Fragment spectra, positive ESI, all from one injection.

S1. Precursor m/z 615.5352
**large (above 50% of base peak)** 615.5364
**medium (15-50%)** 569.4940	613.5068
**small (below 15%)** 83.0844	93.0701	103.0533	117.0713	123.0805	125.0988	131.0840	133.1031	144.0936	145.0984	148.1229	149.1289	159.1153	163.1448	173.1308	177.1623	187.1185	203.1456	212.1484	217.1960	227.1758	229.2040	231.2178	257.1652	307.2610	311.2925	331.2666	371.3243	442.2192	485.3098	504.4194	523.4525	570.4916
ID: Best ion formula, uncertain: C40H71O4+. Eluted at 553 s.

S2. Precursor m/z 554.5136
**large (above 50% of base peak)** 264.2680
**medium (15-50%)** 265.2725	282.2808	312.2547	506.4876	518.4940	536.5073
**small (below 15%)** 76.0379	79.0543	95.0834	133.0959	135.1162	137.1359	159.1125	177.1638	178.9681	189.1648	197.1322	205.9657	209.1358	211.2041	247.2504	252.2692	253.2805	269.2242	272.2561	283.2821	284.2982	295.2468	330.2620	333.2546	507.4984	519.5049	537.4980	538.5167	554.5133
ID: Ion formula C34H68NO4+; adduct and structure open. A better scan would help confirm this. Eluted at 551 s.

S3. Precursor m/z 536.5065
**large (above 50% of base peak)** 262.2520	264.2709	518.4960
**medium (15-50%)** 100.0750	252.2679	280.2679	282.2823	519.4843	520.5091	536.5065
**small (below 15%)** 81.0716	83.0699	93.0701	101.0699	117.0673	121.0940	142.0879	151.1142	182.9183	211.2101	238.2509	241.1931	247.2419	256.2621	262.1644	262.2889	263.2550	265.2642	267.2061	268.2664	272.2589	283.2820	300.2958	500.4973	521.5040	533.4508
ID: By mass alone: 100.0750 C5H10NO+, 93.0701 C7H9+. Eluted at 550 s.

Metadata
Sample origin: Homo sapiens
Acquired on: maXis
Study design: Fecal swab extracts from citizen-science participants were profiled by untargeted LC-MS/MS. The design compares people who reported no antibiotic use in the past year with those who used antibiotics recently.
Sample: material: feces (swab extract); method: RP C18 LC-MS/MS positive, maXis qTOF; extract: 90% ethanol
Dataset: AMG 500 antibiotics 09222016
Repository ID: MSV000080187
